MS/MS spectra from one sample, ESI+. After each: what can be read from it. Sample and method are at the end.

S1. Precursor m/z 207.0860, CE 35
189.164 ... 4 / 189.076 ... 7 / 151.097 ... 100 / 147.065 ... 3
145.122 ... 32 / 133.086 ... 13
C8H15O6+; most likely C8H14O6 as [M+H]+. No structure assigned. RT = 6.7 min.
Assigned peaks: 189.076 C8H13O5+ (H2O lost) | 151.097 C6H15O4+ (C2O2 lost) | 133.086 C6H13O3+ (C2H2O3 lost)

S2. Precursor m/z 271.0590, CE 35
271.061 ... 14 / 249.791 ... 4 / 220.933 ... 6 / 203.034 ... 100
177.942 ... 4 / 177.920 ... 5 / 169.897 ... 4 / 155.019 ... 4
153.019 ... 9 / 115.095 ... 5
Candidate ion formulas, none certain: C15H11O5+ 0.10. RT = 6.8 min

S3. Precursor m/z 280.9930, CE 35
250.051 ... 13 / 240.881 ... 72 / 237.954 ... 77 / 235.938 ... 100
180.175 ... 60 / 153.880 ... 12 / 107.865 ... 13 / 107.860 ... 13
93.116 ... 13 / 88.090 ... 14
Likely inorganic or metal-containing ion. RT = 10.0 min

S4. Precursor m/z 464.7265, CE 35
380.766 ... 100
Likely inorganic or metal-containing ion. RT = 11.2 min

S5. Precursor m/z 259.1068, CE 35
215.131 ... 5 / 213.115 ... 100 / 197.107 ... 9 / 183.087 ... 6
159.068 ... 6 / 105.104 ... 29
Candidate ion formulas, none certain: C14H15N2O3+ 0.28. RT = 12.3 min

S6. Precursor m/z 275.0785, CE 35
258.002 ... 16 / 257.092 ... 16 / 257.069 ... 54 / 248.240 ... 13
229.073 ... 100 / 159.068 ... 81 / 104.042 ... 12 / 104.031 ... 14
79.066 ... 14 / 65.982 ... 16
Candidate ion formulas, none certain: C10H16N2O5P+ 0.55. Top candidate: [M+H]+ of C10H15N2O5P. Assuming C10H16N2O5P+: peaks explained: 257.069 C10H14N2O4P+, 229.073 C9H14N2O3P+. Mass differences fit H2O to 257.069, CH2O2 to 229.073. RT = 14.0 min

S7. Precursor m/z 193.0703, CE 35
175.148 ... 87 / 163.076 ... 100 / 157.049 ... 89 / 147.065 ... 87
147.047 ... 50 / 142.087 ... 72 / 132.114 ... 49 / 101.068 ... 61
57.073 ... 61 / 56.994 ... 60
Best ion formula, uncertain: C7H13O6+. Some main peaks are unassigned, so the spectrum may be mixed. RT = 17.0 min

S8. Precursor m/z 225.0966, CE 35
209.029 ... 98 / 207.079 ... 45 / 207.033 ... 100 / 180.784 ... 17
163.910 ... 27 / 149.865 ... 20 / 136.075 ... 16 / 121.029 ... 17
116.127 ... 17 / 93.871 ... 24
Best ion formula, uncertain: C8H17O7+. This ion alone may not settle the call. Some main peaks are unassigned, so the spectrum may be mixed. RT = 19.8 min

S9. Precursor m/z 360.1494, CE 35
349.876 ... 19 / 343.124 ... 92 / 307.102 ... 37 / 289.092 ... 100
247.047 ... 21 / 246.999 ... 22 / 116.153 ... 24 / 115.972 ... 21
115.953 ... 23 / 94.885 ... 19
Candidate ion formulas, none certain: C15H27N3O3PS+ 0.13. Mass differences fit NH3 to 343.124. RT = 21.3 min

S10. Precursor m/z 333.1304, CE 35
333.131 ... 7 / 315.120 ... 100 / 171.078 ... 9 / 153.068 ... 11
Candidate ion formulas, none certain: C11H26O9P+ 0.67. Top candidate: [M+H]+ of C11H25O9P. Assuming C11H26O9P+: fragment formulas: 315.120 C11H24O8P+, 171.078 C5H16O4P+, 153.068 C5H14O3P+. Mass differences fit H2O to 315.120, C6H12O6 to 153.068. RT = 21.5 min

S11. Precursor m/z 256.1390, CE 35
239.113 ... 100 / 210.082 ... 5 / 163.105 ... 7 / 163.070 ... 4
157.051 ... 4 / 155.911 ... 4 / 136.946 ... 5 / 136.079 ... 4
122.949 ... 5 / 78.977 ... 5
Candidate ion formulas, none certain: C9H22NO7+ 0.13. Mass differences fit NH3 to 239.113. RT = 21.7 min

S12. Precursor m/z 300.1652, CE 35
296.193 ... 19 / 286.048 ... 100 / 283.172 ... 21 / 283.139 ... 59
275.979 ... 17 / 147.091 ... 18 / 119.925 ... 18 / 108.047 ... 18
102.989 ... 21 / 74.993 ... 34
Mass differences fit NH3 to 283.139. RT = 24.1 min

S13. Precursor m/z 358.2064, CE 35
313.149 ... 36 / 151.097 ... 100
Candidate ion formulas, none certain: C14H32NO9+ 0.37. Mass differences fit C2H7N to 313.149. RT = 24.8 min

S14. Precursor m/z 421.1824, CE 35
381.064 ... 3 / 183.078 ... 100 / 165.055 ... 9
Candidate ion formulas, none certain: C15H34O11P+ 0.37. RT = 25.1 min

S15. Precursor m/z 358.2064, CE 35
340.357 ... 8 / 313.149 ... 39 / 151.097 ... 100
Candidate ion formulas, none certain: C14H32NO9+ 0.55. Assuming C14H32NO9+: assigned ions: 313.149 C12H25O9+, 151.097 C6H15O4+. Mass differences fit C2H7N to 313.149. RT = 25.6 min

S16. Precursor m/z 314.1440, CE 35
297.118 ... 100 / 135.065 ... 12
Mass differences fit NH3 to 297.118. RT = 26.9 min

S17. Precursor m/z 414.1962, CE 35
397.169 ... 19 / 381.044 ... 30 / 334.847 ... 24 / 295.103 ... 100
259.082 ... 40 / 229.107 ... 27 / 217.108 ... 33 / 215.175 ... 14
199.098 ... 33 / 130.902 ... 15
Mass differences fit NH3 to 397.169. RT = 27.7 min

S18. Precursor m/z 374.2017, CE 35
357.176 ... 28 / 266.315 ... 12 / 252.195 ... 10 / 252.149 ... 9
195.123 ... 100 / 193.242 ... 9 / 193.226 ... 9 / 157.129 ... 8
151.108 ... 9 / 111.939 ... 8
Candidate ion formulas, none certain: C14H32NO10+ 0.24. Mass differences fit NH3 to 357.176. RT = 28.4 min

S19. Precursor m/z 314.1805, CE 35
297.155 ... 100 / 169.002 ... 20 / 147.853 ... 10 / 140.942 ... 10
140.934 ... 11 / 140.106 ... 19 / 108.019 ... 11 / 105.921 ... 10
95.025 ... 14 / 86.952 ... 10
Candidate ion formulas, none certain: C12H28NO8+ 0.19. Mass differences fit NH3 to 297.155. RT = 29.2 min

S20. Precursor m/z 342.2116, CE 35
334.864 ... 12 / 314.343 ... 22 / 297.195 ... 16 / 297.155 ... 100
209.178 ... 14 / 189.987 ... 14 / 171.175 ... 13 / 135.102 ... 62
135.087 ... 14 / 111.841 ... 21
Candidate ion formulas, none certain: C14H32NO8+ 0.24. Mass differences fit C2H7N to 297.155. RT = 29.4 min

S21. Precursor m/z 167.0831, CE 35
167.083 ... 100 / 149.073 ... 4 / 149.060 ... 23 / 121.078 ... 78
Best ion formula, uncertain: C6H16O3P+. RT = 29.8 min

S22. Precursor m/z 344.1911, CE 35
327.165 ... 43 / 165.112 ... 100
Candidate ion formulas, none certain: C13H30NO9+ 0.86. Top candidate: [M+NH4]+ of C13H26O9. Assuming C13H30NO9+: fragments: 327.165 C13H27O9+, 165.112 C7H17O4+. Mass differences fit NH3 to 327.165. RT = 30.5 min

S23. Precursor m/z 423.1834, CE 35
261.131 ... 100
Candidate ion formulas, none certain: C16H32NaO11+ 0.22. Mass differences fit C6H10O5 to 261.131. RT = 30.9 min

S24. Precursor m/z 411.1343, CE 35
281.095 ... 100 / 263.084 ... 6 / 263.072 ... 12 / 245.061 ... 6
Candidate ion formulas, none certain: C20H24N2NaO4S+ 0.28. RT = 32.5 min

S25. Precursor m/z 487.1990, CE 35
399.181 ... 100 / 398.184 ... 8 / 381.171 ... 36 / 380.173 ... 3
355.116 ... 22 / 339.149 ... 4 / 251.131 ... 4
Candidate ion formulas, none certain: C25H32N2O6P+ 0.19. RT = 33.0 min

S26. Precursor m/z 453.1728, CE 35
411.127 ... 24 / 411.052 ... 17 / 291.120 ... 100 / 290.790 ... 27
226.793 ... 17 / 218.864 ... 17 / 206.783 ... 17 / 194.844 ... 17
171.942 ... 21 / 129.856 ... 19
Mass differences fit C3H6 to 411.127, C6H10O5 to 291.120. RT = 34.9 min

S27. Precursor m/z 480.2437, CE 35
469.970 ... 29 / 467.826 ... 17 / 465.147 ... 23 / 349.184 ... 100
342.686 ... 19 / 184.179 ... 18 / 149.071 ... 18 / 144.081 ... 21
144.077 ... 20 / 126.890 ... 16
Unknown. RT = 37.4 min

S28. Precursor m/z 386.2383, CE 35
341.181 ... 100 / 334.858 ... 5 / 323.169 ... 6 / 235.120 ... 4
Candidate ion formulas, none certain: C16H36NO9+ 0.42. Mass differences fit C2H7N to 341.181. RT = 37.5 min

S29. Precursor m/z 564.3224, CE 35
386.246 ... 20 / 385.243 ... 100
Candidate ion formulas, none certain: C27H52NO7P2+ 0.41. RT = 38.9 min

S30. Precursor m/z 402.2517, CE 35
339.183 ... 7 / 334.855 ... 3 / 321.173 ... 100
Candidate ion formulas, none certain: C19H37N3O4P+ 0.44. RT = 39.9 min

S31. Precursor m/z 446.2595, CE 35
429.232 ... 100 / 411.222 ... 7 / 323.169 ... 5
Candidate ion formulas, none certain: C28H33FN3O+ 0.14. Mass differences fit NH3 to 429.232. RT = 40.1 min

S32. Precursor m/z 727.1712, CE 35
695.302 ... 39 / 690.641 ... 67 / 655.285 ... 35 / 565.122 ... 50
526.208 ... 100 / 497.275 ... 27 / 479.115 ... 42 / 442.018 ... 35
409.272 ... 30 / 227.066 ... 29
Best ion formula, uncertain: C31H35O20+. This scan alone may not settle the call. Some main peaks are unassigned, so the spectrum may be mixed. RT = 40.5 min

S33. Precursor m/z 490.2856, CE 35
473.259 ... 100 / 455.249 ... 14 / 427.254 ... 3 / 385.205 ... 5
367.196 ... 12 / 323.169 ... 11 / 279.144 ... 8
Mass differences fit NH3 to 473.259, H2O + NH3 to 455.249. RT = 41.1 min

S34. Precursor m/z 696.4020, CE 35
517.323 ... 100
Candidate ion formulas, none certain: C29H62NO17+ 0.49. RT = 41.9 min

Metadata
Listed for the study as a whole: Petroselinum crispum, blank sample
Instrument: LTQ-FT (Thermo Fisher Scientific)
This injection: treatment: greenhouse grown, 15N labeled; organism: Petroselinum crispum; tissue: shoot; cultivar: Paramount
Dataset: LC-MS analysis of parsley
Repository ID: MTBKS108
